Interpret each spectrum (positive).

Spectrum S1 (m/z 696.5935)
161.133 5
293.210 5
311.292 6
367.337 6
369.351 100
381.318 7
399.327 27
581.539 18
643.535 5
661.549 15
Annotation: Likely the lipid CE 18:3;O2 (C45H74O4, [M+NH4]+). RT 8.4 min.
Annotated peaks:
399.327 C27H43O2+
381.318 C27H41O+
369.351 C27H45+
367.337 C27H43+
293.210 C18H29O3+
161.133 C12H17+

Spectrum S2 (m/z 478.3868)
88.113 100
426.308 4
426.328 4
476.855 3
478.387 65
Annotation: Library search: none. Ranked ion formulas (unconfirmed): C29H52NO4+ (45% of fragment height). Low-mass fragments fit 88.113 C5H14N+. RT 8.4 min.

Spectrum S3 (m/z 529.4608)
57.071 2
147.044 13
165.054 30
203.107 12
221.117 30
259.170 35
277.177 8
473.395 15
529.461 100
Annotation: [M+H]+ of C35H60O3; a weak lead is CCCCCCCCCCCCCCCCCCOC(=O)C=Cc1cc(C(C)(C)C)c(O)c(C(C)(C)C)c1 or something close to it. RT 8.5 min.
Annotated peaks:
529.461 C35H61O3+ precursor
259.170 C17H23O2+
221.117 C13H17O3+
203.107 C13H15O2+
165.054 C9H9O3+
147.044 C9H7O2+
57.071 C4H9+
Candidates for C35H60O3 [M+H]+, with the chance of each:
CCCCCCCCCCCCCCCCCCOC(=O)C=Cc1cc(C(C)(C)C)c(O)c(C(C)(C)C)c1 (67%)
other (33%)

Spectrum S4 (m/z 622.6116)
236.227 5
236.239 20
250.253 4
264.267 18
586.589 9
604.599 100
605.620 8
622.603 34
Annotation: Tentatively the lipid Cer 40:1;O2 (C40H79NO3, [M+H]+). RT 8.7 min.
Annotated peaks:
604.599 C40H78NO2+ (loss of H2O)
586.589 C40H76NO+ (loss of 2 H2O)
264.267 C18H34N+
250.253 C17H32N+
236.239 C16H30N+

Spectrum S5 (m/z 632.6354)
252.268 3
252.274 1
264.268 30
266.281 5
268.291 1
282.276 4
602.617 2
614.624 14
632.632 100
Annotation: Tentatively the lipid Cer 42:1;O2 (C42H83NO3, [M+H-H2O]+). RT 8.8 min.
Annotated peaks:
632.632 C42H82NO2+ precursor
614.624 C42H80NO+ (loss of H2O)
264.268 C18H34N+
252.268 C17H34N+

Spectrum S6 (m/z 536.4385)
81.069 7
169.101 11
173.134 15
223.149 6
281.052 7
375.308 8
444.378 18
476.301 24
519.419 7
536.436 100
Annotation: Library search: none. No confident formula. Low-mass fragments fit 169.101 C13H13+. RT 9.4 min.

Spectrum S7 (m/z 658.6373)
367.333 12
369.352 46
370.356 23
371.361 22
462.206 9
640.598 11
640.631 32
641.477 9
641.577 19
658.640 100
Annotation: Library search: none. No confident formula. Losses from the precursor: H2O to 640.631. RT 9.5 min.

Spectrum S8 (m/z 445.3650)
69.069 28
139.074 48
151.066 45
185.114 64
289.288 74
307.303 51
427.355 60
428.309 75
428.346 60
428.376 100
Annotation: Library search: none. No confident formula. Losses from the precursor: H2O to 427.355. Low-mass fragments fit 69.069 C5H9+. RT 9.5 min.

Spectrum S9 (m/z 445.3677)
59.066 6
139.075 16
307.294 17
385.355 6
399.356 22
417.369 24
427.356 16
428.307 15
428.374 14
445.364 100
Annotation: Ion formula probably C29H49O3+. A better scan would help confirm this. RT 9.7 min.

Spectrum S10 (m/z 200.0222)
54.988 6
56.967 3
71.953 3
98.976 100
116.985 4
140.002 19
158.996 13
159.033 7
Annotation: Probably not a sample metabolite as such: calcium adduct ion, CaC6H10NO4+. RT 18.3 min.

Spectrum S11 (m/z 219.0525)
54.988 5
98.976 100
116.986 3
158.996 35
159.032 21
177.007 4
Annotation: Reads as metal adduct ion. RT 18.3 min.

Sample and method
Sample origin: Homo sapiens
Clinical group: Coats disease
Title: Metabolomics Workbench ST000669 - GNPS - Characterization of Retinal Exudates in Coats Disease - lipid profile
Tags: Metabolomics Workbench, ST000669, MS analysis
